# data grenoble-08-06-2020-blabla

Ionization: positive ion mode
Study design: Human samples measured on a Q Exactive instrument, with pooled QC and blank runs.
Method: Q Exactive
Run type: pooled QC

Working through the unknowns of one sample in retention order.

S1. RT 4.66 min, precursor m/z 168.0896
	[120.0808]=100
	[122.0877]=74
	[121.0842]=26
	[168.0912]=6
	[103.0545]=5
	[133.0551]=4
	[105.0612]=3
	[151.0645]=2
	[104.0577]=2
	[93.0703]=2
Fragments with one fitting formula: 120.0808 C8H10N+, 103.0545 C8H7+.

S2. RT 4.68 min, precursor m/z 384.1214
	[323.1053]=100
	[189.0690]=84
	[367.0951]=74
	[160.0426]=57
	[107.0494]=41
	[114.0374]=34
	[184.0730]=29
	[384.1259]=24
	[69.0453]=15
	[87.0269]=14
C16H22N3O6S+; most likely C16H21N3O6S as [M+H]+. No structure assigned. Likely class: Carboxylic acids and derivatives. Confidence 0.80.
Fragment ions: 69.0453 C3H5N2+; 87.0269 C4H7S+; 107.0494 C7H7O+; 114.0374 C5H8NS+; 160.0426 C6H10NO2S+; 184.0730 C7H10N3O3+; 189.0690 C7H13N2O2S+ (loss of C9H9NO4); 384.1259 C16H22N3O6S+ (precursor)
Structure candidates for C16H21N3O6S [M+H]+, most likely first: amoxicilloic acid, CC1(C)SC(C(NC(=O)C(N)c2ccc(O)cc2)C(=O)O)NC1C(=O)O, p=0.50; CC(C)(S)C(N=CC(NC(=O)C(N)c1ccc(O)cc1)C(=O)O)C(=O)O, p=0.04; not listed, p=0.46

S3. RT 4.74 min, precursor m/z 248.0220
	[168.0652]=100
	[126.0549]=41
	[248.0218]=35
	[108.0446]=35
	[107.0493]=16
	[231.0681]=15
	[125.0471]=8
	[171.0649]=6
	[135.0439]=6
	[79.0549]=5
C8H10NO6S+; most likely C8H9NO6S as [M+H]+. No structure assigned. Likely class: Organic sulfuric acids and derivatives. Confidence 0.99.
Fragment ions: 79.0549 C6H7+ (loss of C2H3NO6S); 107.0493 C7H7O+ (loss of CH3NO5S); 108.0446 C6H6NO+ (loss of C2H4O5S); 126.0549 C6H8NO2+ (loss of C2H2O4S); 135.0439 C8H7O2+ (loss of H3NO4S); 168.0652 C8H10NO3+ (loss of SO3); 248.0218 C8H10NO6S+ (precursor)
Structure candidates for C8H9NO6S [M+H]+, most likely first: (5-acetamido-2-hydroxyphenyl) hydrogen sulfate, CC(=O)Nc1ccc(O)c(OS(=O)(=O)O)c1, p=0.27; CC(=O)Nc1ccc(OS(=O)(=O)O)c(O)c1 (in silico), p=0.04; not listed, p=0.69

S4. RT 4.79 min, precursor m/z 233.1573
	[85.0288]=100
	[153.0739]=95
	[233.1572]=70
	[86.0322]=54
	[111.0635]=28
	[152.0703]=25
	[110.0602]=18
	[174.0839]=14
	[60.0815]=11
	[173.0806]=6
Ion formula C11H22NO4+; adduct and structure open. The selected precursor is its M+1 isotope peak.

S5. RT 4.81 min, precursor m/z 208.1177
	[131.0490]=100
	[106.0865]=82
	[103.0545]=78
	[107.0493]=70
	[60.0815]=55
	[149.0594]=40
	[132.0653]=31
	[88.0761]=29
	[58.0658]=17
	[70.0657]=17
Ion formula probably C8H18NO5+. Confidence 0.68.
Fragment ions: 58.0658 C3H8N+ (loss of C5H10O5); 60.0815 C3H10N+ (loss of C5H8O5); 70.0657 C4H8N+ (loss of C4H10O5); 88.0761 C4H10NO+ (loss of C4H8O4); 106.0865 C4H12NO2+ (loss of C4H6O3); 107.0493 C7H7O+ (loss of CH11NO4); 132.0653 C5H10NO3+ (loss of C3H8O2)
Structure candidates for C8H17NO5 [M+H]+, most likely first: O=C(OCCCO)N(CCO)CCO (in silico), p=0.15; not listed, p=0.85

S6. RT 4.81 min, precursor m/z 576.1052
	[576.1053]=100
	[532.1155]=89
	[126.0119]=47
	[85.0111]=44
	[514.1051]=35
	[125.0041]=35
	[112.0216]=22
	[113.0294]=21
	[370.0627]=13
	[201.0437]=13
C20H26N5O11S2+; most likely C20H25N5O11S2 as [M+H]+. No structure assigned. Confidence 0.92.
Fragment ions: 85.0111 C4H5S+; 112.0216 C5H6NS+; 125.0041 C4H3N3S+•; 126.0119 C4H4N3S+; 576.1053 C20H26N5O11S2+ (precursor)

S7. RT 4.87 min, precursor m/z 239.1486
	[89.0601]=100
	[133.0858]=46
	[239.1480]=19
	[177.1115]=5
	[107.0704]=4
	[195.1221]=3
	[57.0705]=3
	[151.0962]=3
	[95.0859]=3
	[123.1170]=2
Likely pentaethylene glycol, OCCOCCOCCOCCOCCO (C10H22O6, [M+H]+). Likely class: Organooxygen compounds. Confidence 0.89.
Fragment ions: 89.0601 C4H9O2+ (*CCOCCO); 133.0858 C6H13O3+ (*CCOCCOCCO); 177.1115 C8H17O4+ (*CCOCCOCCOCCO); 239.1480 C10H23O6+ (precursor)
Structure candidates for C10H22O6 [M+H]+, most likely first: pentaethylene glycol, OCCOCCOCCOCCOCCO, p=0.89; not listed, p=0.11

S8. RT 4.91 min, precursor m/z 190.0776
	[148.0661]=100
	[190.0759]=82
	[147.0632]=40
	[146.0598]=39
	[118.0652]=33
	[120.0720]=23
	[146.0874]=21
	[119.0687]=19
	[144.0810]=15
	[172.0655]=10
Precursor loses CO2 to 146.0874.

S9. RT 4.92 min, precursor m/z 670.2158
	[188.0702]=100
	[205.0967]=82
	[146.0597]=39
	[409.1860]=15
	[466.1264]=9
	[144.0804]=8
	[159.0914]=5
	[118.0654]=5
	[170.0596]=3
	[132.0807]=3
Fragments with one fitting formula: 118.0654 C8H8N+.

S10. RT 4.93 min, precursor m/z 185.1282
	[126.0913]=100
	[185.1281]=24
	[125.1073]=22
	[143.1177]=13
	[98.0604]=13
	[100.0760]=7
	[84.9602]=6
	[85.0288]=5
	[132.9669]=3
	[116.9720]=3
[M+H]+ of C9H16N2O2; best candidate, uncertain: N-[3-(2-oxopyrrolidin-1-yl)propyl]acetamide, CC(=O)NCCCN1CCCC1=O. Confidence 0.65.
Fragment ions: 85.0288 C4H5O2+ (loss of C5H12N2); 98.0604 C5H8NO+ (loss of C4H9NO); 100.0760 C5H10NO+ (loss of C4H7NO); 125.1073 C7H13N2+ (loss of C2H4O2); 126.0913 C7H12NO+ (loss of C2H5NO); 143.1177 C7H15N2O+ (loss of C2H2O); 185.1281 C9H17N2O2+ (precursor)
Structure candidates for C9H16N2O2 [M+H]+, most likely first: N-[3-(2-oxopyrrolidin-1-yl)propyl]acetamide, CC(=O)NCCCN1CCCC1=O, p=0.65; not listed, p=0.35

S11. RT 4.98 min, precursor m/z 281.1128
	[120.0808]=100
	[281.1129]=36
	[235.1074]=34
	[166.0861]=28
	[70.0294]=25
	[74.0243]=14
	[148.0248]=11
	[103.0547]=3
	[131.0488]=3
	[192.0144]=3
Likely Asp-Phe, NC(CC(=O)O)C(=O)NC(Cc1ccccc1)C(=O)O or a close isomer (C13H16N2O5, [M+H]+). Likely class: Carboxylic acids and derivatives. Confidence 0.71.
Fragment ions: 70.0294 C3H4NO+; 74.0243 C2H4NO2+; 120.0808 C8H10N+ (loss of C5H7NO5); 148.0248 C4H6NO5+ (loss of C9H11N); 166.0861 C9H12NO2+ (loss of C4H5NO3); 235.1074 C12H15N2O3+ (loss of CH2O2); 281.1129 C13H17N2O5+ (precursor)
Structure candidates for C13H16N2O5 [M+H]+, most likely first: Asp-Phe, NC(CC(=O)O)C(=O)NC(Cc1ccccc1)C(=O)O, p=0.71; beta-aspartyl-phenylalanine, NC(CC(=O)NC(Cc1ccccc1)C(=O)O)C(=O)O, p=0.09; not listed, p=0.20

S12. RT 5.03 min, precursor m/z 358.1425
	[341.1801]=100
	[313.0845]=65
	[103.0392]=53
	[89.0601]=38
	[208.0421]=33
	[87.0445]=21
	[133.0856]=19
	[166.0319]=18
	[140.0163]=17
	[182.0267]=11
C15H24N3O5S+; most likely C15H20N2O5S as [M+NH4]+. No structure assigned.

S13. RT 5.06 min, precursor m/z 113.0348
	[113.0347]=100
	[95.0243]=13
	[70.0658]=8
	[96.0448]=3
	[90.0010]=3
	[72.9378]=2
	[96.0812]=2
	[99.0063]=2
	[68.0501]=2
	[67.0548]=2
Ion formula probably C4H5N2O2+.

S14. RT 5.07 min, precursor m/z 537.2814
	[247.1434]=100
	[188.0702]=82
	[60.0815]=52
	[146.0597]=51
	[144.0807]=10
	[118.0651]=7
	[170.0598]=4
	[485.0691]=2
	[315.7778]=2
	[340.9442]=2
Fragments with one fitting formula: 144.0807 C10H10N+, 118.0651 C8H8N+.

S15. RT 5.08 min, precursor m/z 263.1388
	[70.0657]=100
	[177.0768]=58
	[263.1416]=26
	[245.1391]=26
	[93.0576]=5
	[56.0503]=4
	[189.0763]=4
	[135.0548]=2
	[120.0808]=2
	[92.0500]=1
Likely Prolylyphenylalanine, O=C(O)C(Cc1ccccc1)NC(=O)C1CCCN1 or a close isomer (C14H18N2O3, [M+H]+). Likely class: Carboxylic acids and derivatives. Confidence 0.73.
Fragment ions: 70.0657 C4H8N+ (loss of C10H11NO3); 263.1416 C14H19N2O3+ (precursor)
Structure candidates for C14H18N2O3 [M+H]+, most likely first: Prolylyphenylalanine, O=C(O)C(Cc1ccccc1)NC(=O)C1CCCN1, p=0.73; not listed, p=0.27

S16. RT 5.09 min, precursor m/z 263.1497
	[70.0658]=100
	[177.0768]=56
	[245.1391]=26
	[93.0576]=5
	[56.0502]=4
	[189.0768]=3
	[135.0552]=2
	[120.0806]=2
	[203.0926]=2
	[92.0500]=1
C13H19N4O2+; most likely C13H18N4O2 as [M+H]+. No structure assigned. Confidence 0.90.
Fragment ions: 70.0658 C4H8N+ (loss of C9H11N3O2); 177.0768 C8H9N4O+ (loss of C5H10O)

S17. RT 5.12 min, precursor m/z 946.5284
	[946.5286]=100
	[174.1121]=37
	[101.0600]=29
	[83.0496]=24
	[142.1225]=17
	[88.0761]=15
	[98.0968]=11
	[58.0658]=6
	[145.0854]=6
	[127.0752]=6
Ion formula probably C46H80N3O15S+. Confidence 0.54.
Fragment ions: 58.0658 C3H8N+; 83.0496 C5H7O+; 88.0761 C4H10NO+; 98.0968 C6H12N+; 101.0600 C5H9O2+; 127.0752 C7H11O2+; 142.1225 C8H16NO+; 145.0854 C7H13O3+; 174.1121 C8H16NO3+; 946.5286 C46H80N3O15S+ (precursor)
Structure candidates for C46H79N3O15S [M+H]+, most likely first: COC1C(O)CC(=O)OC(C)CC=CC=CC(OC2CCC(N(C)C)C(C)O2)C(C)CC(CC2NC(C(=O)O)CS2)C1OC1OC(C)C(OC2CC(C)(O)C(O)C(C)O2)C(N(C)C)C1O, p=0.29; not listed, p=0.71

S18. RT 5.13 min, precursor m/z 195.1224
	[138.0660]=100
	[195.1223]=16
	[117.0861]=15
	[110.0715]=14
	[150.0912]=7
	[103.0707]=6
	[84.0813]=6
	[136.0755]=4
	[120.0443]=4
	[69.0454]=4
Fragments with one fitting formula: 150.0912 C9H12NO+, 110.0715 C5H8N3+, 84.0813 C5H10N+.

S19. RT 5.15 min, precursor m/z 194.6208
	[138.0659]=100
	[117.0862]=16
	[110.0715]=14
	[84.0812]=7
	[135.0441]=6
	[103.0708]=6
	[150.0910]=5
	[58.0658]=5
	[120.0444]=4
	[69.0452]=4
Not annotated.

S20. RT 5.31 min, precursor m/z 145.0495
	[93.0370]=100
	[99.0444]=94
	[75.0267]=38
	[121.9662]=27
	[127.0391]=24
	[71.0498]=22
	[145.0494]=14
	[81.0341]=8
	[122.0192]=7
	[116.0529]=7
Ion formula C6H9O4+; adduct and structure open. A better scan would help confirm this.

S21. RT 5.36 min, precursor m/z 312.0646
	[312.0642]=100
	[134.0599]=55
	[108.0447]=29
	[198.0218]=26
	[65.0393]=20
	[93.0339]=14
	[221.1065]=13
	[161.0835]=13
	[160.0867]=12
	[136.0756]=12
[M+H]+ of C12H13N3O5S; best candidate, uncertain: N4-acetyl-5-hydroxysulfamethoxazole*, CC(=O)Nc1ccc(S(=O)(=O)Nc2cc(CO)on2)cc1. Likely class: Benzene and substituted derivatives. Confidence 0.62.
Fragment ions: 65.0393 C5H5+; 93.0339 C6H5O+; 108.0447 C6H6NO+; 134.0599 C8H8NO+ (loss of C4H6N2O4S); 136.0756 C8H10NO+ (loss of C4H4N2O4S); 160.0867 C9H10N3+ (loss of C3H4O5S); 161.0835 C10H11NO+•; 198.0218 C8H8NO3S+ (loss of C4H6N2O2); 312.0642 C12H14N3O5S+ (precursor)
Structure candidates for C12H13N3O5S [M+H]+, most likely first: N4-acetyl-5-hydroxysulfamethoxazole*, CC(=O)Nc1ccc(S(=O)(=O)Nc2cc(CO)on2)cc1, p=0.62; not listed, p=0.38

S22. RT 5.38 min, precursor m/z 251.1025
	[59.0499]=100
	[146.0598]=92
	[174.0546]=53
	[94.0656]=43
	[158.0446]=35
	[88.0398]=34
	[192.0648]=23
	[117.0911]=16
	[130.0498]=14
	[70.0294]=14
Likely 2-acetamido-4-(2-aminophenyl)-4-oxobutanoic acid, CC(=O)NC(CC(=O)c1ccccc1N)C(=O)O (C12H14N2O4, [M+H]+). Confidence 0.70.
Fragment ions: 59.0499 C3H7O+ (loss of C9H8N2O3); 70.0294 C3H4NO+ (loss of C9H11NO3); 88.0398 C3H6NO2+ (loss of C9H9NO2); 94.0656 C6H8N+ (*c1ccccc1N); 130.0498 C5H8NO3+ (*CC(NC(C)=O)C(=O)O); 146.0598 C9H8NO+ (loss of C3H7NO3); 158.0446 C6H8NO4+ (*C(=O)CC(NC(C)=O)C(=O)O); 174.0546 C10H8NO2+ (loss of C2H7NO2)
Structure candidates for C12H14N2O4 [M+H]+, most likely first: 2-acetamido-4-(2-aminophenyl)-4-oxobutanoic acid, CC(=O)NC(CC(=O)c1ccccc1N)C(=O)O, p=0.70; not listed, p=0.30

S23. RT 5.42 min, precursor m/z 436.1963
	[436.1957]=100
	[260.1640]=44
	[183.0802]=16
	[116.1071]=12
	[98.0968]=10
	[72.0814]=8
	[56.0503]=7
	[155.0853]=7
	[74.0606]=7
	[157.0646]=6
Ion formula C22H30NO8+; adduct and structure open. Confidence 1.00.
Fragment ions: 56.0503 C3H6N+; 72.0814 C4H10N+; 74.0606 C3H8NO+; 98.0968 C6H12N+; 116.1071 C6H14NO+; 155.0853 C12H11+; 157.0646 C11H9O+; 183.0802 C13H11O+; 436.1957 C22H30NO8+ (precursor)

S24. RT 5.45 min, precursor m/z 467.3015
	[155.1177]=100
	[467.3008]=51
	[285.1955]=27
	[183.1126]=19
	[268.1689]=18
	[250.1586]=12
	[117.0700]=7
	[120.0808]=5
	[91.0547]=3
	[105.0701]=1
[M+H]+ of C27H38N4O3; best candidate, uncertain: CC(C)C(C(=O)NC(Cc1ccccc1)CC(O)C(N)Cc1ccccc1)N1CCCNC1=O. Likely class: Carboxylic acids and derivatives. Confidence 0.56.
Fragment ions: 117.0700 C9H9+; 120.0808 C8H10N+; 155.1177 C8H15N2O+; 183.1126 C9H15N2O2+; 268.1689 C16H20N4+•; 467.3008 C27H39N4O3+ (precursor)
Structure candidates for C27H38N4O3 [M+H]+, most likely first: CC(C)C(C(=O)NC(Cc1ccccc1)CC(O)C(N)Cc1ccccc1)N1CCCNC1=O, p=0.56; not listed, p=0.44

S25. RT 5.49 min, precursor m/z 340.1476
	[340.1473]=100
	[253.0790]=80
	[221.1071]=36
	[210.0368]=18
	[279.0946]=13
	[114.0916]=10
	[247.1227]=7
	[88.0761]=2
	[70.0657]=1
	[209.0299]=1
[M+H]+ of C19H21N3OS; best candidate, uncertain: Quetiapine Hydroxy Impurity, OCCN1CCN(C2=Nc3ccccc3Sc3ccccc32)CC1. Likely class: Benzothiazepines. Confidence 0.70.
Fragment ions: 114.0916 C6H12NO+; 210.0368 C13H8NS+ (loss of C6H14N2O); 221.1071 C15H13N2+ (loss of C4H9NOS); 247.1227 C17H15N2+ (loss of C2H7NOS); 253.0790 C15H13N2S+ (loss of C4H9NO); 340.1473 C19H22N3OS+ (precursor)
Structure candidates for C19H21N3OS [M+H]+, most likely first: Quetiapine Hydroxy Impurity, OCCN1CCN(C2=Nc3ccccc3Sc3ccccc32)CC1, p=0.70; [CH2-][S+]1C2=C(C=C=C2)C(N2CCN(CCO)CC2)=Nc2ccccc21 (in silico), p=0.03; not listed, p=0.27

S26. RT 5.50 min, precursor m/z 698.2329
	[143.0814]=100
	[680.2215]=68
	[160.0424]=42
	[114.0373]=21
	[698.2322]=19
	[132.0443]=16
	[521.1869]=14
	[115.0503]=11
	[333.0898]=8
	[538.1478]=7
Ion formula probably C29H40N5O13S+. Likely class: Carboxylic acids and derivatives. Confidence 0.69.
Fragment ions: 114.0373 C5H8NS+; 115.0503 C4H7N2O2+; 132.0443 C8H6NO+; 143.0814 C6H11N2O2+; 160.0424 C6H10NO2S+; 333.0898 C7H17N4O11+; 521.1869 C27H29N4O5S+ (loss of C2H11NO8); 698.2322 C29H40N5O13S+ (precursor)

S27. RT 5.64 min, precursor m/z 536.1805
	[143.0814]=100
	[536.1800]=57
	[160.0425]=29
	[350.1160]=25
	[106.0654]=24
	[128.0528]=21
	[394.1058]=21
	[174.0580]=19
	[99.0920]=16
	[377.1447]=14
Tentatively CCN(CCNC(=O)NC(C(=O)NC1C(=O)N2C1SC(C)(C)C2C(=O)O)c1ccccc1)C(=O)C(=O)O or a related isomer (C23H29N5O8S, [M+H]+). Confidence 0.54.
Fragment ions: 99.0920 C5H11N2+; 106.0654 C7H8N+; 128.0528 C6H10NS+; 143.0814 C6H11N2O2+; 160.0425 C6H10NO2S+; 174.0580 C7H12NO2S+; 377.1447 C21H21N4OS+ (loss of C2H9NO7); 536.1800 C23H30N5O8S+ (precursor)
Structure candidates for C23H29N5O8S [M+H]+, most likely first: CCN(CCNC(=O)NC(C(=O)NC1C(=O)N2C1SC(C)(C)C2C(=O)O)c1ccccc1)C(=O)C(=O)O, p=0.54; CCN1CCN(C(=O)NC(C(=O)NC(C(=O)O)C2NC(C(=O)O)C(C)(C)S2)c2ccccc2)C(=O)C1=O, p=0.19; not listed, p=0.27

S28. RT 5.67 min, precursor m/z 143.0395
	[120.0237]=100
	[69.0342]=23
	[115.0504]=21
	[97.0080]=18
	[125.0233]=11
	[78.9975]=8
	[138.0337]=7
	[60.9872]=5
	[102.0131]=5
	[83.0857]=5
No confident match or formula.

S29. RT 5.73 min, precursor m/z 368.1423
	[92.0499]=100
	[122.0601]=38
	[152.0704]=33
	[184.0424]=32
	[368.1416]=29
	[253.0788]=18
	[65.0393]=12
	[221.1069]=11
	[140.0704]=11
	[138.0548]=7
Tentatively O=C(O)CCN1CCN(C2=Nc3ccccc3Sc3ccccc32)CC1 or a related isomer (C20H21N3O2S, [M+H]+). Likely class: Benzothiazepines. A better scan would help confirm this. Confidence 0.51.
Fragment ions: 65.0393 C5H5+; 92.0499 C6H6N+; 122.0601 C7H8NO+; 138.0548 C7H8NO2+; 140.0704 C7H10NO2+; 152.0704 C8H10NO2+; 184.0424 C8H10NO2S+ (loss of C12H12N2); 221.1069 C15H13N2+ (loss of C5H9NO2S); 368.1416 C20H22N3O2S+ (precursor)
Structure candidates for C20H21N3O2S [M+H]+, most likely first: O=C(O)CCN1CCN(C2=Nc3ccccc3Sc3ccccc32)CC1, p=0.29; COC(=O)CN1CCN(C2=Nc3ccccc3Sc3ccccc32)CC1 (in silico), p=0.11; not listed, p=0.60

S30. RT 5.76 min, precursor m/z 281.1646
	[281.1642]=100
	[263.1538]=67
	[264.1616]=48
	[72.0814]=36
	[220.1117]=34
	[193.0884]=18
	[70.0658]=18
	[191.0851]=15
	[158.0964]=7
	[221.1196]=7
[M+H]+ of C18H20N2O; best candidate, uncertain: Mianserin-N-Oxide, C[N+]1([O-])CCN2c3ccccc3Cc3ccccc3C2C1. Likely class: Benzazepines. Confidence 0.57.
Fragment ions: 70.0658 C4H8N+; 72.0814 C4H10N+; 158.0964 C11H12N+ (loss of C7H9NO); 191.0851 C15H11+ (loss of C3H10N2O); 193.0884 C14H11N+•; 220.1117 C16H14N+ (loss of C2H7NO); 221.1196 C16H15N+•; 281.1642 C18H21N2O+ (precursor)
Structure candidates for C18H20N2O [M+H]+, most likely first: Mianserin-N-Oxide, C[N+]1([O-])CCN2c3ccccc3Cc3ccccc3C2C1, p=0.57; CC1C[N+]2([O-])c3ccccc3Cc3ccccc3C2CN1 (in silico), p=0.05; CC1N(C)CC2c3ccccc3Cc3ccccc3[N+]21[O-] (in silico), p=0.04; not listed, p=0.34
